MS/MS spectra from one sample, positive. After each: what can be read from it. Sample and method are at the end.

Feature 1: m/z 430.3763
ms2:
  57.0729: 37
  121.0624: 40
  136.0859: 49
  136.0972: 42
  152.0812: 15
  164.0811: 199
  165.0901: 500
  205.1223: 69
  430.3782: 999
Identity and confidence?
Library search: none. Ranked ion formulas (unconfirmed): C27H48N3O+, score 0.33. Elutes at 6.7 min.

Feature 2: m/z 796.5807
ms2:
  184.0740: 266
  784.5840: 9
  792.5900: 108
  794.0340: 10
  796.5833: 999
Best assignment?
C45H83NO8P+; most likely C45H82NO8P as [M+H]+. No structure assigned. Likely class: Glycerophospholipids. Estimated probability 0.81. Elutes at 6.7 min.

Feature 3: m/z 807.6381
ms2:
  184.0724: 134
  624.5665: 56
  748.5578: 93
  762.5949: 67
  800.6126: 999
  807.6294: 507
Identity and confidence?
Tentative composition C45H89N2NaO6P+. A better scan would help confirm this. Some main peaks are unassigned, so the spectrum may be mixed. Elutes at 7.5 min.

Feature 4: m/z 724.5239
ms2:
  203.1790: 14
  266.2832: 15
  269.2262: 12
  279.2677: 16  # C19H35O+
  361.2739: 393  # C23H37O3+
  364.2610: 200
  484.2810: 30  # C25H43NO6P+
  583.5072: 121  # C39H67O3+
  706.5156: 14
  724.5253: 999  # C41H75NO7P+ (precursor)
Best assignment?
A weak lead: PE O-36:5, C41H74NO7P, [M+H]+. Estimated probability 0.59. Elutes at 6.8 min.

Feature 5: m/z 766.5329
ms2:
  184.0730: 119  # C5H15NO4P+
  339.2896: 70  # C21H39O3+
  625.5186: 999  # C41H69O4+
  758.5679: 132
Best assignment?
Tentative composition C43H77NO8P+. Likely class: Glycerophospholipids. Estimated probability 0.90. Elutes at 6.5 min.

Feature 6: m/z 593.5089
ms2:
  149.0227: 999  # C8H5O3+
  167.0326: 191  # C8H7O4+
  191.0704: 123  # C11H11O3+
  209.0826: 79  # C11H13O4+
  239.2383: 21
  279.1595: 80  # C16H23O4+
  313.2764: 31
  391.2840: 233
  575.4995: 824  # C37H67O4+ (H2O lost)
  593.5109: 26  # C37H69O5+ (precursor)
Identity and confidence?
Tentative composition C37H69O5+. Estimated probability 0.51. Elutes at 7.7 min.

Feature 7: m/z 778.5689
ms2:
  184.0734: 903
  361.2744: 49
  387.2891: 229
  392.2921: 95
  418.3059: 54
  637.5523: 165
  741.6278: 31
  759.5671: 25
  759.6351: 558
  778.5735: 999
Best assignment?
Tentative composition C45H79NO7P+. The selected precursor is its M+2 isotope peak. Estimated probability 0.59. Elutes at 7.4 min.

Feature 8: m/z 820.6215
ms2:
  184.0732: 192  # C5H15NO4P+
  185.0760: 8
  762.5880: 22
  763.5927: 146  # C46H84O6P+ (C2H3NO lost)
  820.6181: 999  # C48H87NO7P+ (precursor)
What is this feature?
A weak lead: PC O-40:6, C48H86NO7P, [M+H]+. Estimated probability 0.53. Elutes at 6.9 min.

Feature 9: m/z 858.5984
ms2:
  184.0734: 455  # C5H15NO4P+
  758.5677: 178
  780.5486: 121  # C44H79NO8P+ (C6H6 lost)
  784.5843: 258
  785.5859: 88
  788.5934: 708  # C47H83NO6P+ (C3H2O2 lost)
  794.5827: 925  # C49H81NO5P+ (CH2O2 + H2O lost)
  808.5842: 90  # C46H83NO8P+ (C4H2 lost)
  830.5638: 107  # C48H81NO8P+ (C2H4 lost)
  858.5985: 999  # C50H85NO8P+ (precursor)
Best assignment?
C50H85NO8P+; most likely C50H86NO9P as [M+H-H2O]+. No structure assigned. Estimated probability 0.74. Elutes at 6.5 min.

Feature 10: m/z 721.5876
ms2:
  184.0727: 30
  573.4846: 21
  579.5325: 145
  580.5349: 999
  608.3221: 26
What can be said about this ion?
Tentative composition C40H83NO7P+. The selected precursor is its M+1 isotope peak. Estimated probability 0.55. Elutes at 7.4 min.

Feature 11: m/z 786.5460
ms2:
  86.0978: 25
  124.9999: 62  # C2H6O4P+
  184.0729: 999  # C5H15NO4P+
  184.8503: 28
  184.8629: 32
  184.9597: 64
  185.0664: 55
  185.1667: 39
  524.3697: 55
  784.0806: 196
What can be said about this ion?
A weak lead: PC O-38:9, C46H76NO7P, [M+H]+. Estimated probability 0.61. Elutes at 7.3 min.

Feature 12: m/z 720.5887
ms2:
  184.0737: 250  # C5H15NO4P+
  579.5339: 101  # C37H71O4+
  718.2820: 6
  720.5875: 999  # C40H83NO7P+ (precursor)
What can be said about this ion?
Likely the lipid PC O-32:0 (C40H82NO7P, [M+H]+). Estimated probability 0.85. Elutes at 7.2 min.

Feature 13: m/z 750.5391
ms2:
  184.0738: 162  # C5H15NO4P+
  361.2741: 251  # C23H37O3+
  364.2603: 19
  387.2898: 54  # C25H39O3+
  390.2772: 155
  484.2818: 22
  609.5229: 121  # C41H69O3+
  744.5887: 599
  750.5415: 999  # C43H77NO7P+ (precursor)
What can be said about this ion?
Ion formula C43H77NO7P+; adduct and structure open. Likely class: Glycerophospholipids. Estimated probability 0.92. Elutes at 6.9 min.

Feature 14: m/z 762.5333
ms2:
  124.9994: 25
  184.0729: 999  # C5H15NO4P+
  185.0758: 336
  186.0774: 119
  760.1418: 54
Best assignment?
C40H77NO10P+; most likely C40H76NO10P as [M+H]+. No structure assigned. Likely class: Glycerophospholipids. Estimated probability 0.97. Elutes at 6.9 min.

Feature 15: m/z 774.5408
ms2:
  184.0736: 773  # C5H15NO4P+
  185.0761: 108
  186.0772: 40
  385.2741: 268
  390.2768: 115
  633.5231: 72  # C43H69O3+
  772.5837: 999
What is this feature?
Tentative composition C45H77NO7P+. Likely class: Glycerophospholipids. Estimated probability 0.80. Elutes at 6.8 min.

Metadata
Run type: pooled QC
Study: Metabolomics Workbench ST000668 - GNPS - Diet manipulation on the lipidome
